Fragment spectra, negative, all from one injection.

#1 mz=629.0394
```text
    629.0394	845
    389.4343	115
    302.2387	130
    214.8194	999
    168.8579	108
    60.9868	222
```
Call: Reads as inorganic or metal-containing ion. Retention 9 s.

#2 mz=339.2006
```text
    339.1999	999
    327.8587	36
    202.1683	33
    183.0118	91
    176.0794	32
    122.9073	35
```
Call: Ion formula probably C19H31O3S-. This scan alone may not settle the call. Retention 40 s.

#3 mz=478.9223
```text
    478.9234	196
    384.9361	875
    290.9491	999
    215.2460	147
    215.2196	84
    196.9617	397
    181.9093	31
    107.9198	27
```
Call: Reads as inorganic or metal-containing ion. Retention 67 s.

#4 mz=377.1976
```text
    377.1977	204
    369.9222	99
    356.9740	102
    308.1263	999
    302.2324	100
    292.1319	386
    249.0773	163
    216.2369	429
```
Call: Ion formula probably C21H29O6-. Retention 75 s.

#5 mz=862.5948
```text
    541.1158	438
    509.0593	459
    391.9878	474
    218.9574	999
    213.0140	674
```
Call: Ion formula probably C49H85NO9P-. This scan alone may not settle the call. Retention 111 s.

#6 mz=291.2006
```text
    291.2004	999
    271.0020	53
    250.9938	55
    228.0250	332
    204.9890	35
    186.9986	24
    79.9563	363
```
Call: Ion formula probably C15H31O3S-. This ion alone may not settle the call. Retention 119 s.

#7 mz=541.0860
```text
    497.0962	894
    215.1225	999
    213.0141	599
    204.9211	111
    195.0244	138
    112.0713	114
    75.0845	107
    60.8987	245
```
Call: Candidate ion formulas, none certain: C24H21N4O7S2-, score 0.08. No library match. Retention 140 s.

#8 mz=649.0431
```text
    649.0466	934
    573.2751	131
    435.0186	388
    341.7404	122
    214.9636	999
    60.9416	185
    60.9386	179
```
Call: Reads as inorganic or metal-containing ion. Retention 147 s.

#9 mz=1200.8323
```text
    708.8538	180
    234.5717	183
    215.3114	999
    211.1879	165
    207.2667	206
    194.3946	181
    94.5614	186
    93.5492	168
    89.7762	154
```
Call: The ion is C62H110N11O12-. This scan alone may not settle the call. Much of the strong signal is not assigned to this ion. Retention 166 s.

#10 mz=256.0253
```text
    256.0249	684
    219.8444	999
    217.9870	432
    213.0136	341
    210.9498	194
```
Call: Reads as inorganic or metal-containing ion. Retention 184 s.

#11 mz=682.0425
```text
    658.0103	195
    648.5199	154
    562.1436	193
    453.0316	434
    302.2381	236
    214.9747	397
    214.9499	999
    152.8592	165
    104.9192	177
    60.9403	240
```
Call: Reads as inorganic or metal-containing ion. Retention 240 s.

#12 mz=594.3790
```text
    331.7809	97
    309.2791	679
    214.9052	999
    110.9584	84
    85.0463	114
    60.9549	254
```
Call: Ion formula probably C29H57NO9P-. Much of the strong signal is not assigned to this ion. Retention 287 s.

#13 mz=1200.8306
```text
    706.4495	999
    302.2393	934
    269.1765	502 (C15H25O4-)
    260.9850	465 (C3H5N2O12-)
    165.9189	477
    115.0480	485
```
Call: C62H110N11O12-; most likely C62H111N11O12 as [M-H]-. No structure assigned. This scan alone may not settle the call. Retention 298 s.

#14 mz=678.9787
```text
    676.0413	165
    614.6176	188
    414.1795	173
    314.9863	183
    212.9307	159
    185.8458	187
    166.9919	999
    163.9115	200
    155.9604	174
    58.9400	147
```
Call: Reads as inorganic or metal-containing ion. Retention 306 s.

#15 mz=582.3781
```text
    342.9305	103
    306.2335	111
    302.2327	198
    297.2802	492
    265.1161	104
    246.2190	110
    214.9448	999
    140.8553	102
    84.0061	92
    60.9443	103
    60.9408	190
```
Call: Ion formula probably C28H57NO9P-. Much of the strong signal is not assigned to this ion. Retention 315 s.

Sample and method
Organism: Mus musculus
Acquired on: Thermo Q Exactive HF-X Orbitrap
Genotype: p53 K316P mutant
Strain: C57BL/6J
Method: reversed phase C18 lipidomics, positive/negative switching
Material: liver
Extract: water/methanol/MTBE liquid-liquid partition
Sample metadata: experimental factor(s): p53 K316P m/m
Title: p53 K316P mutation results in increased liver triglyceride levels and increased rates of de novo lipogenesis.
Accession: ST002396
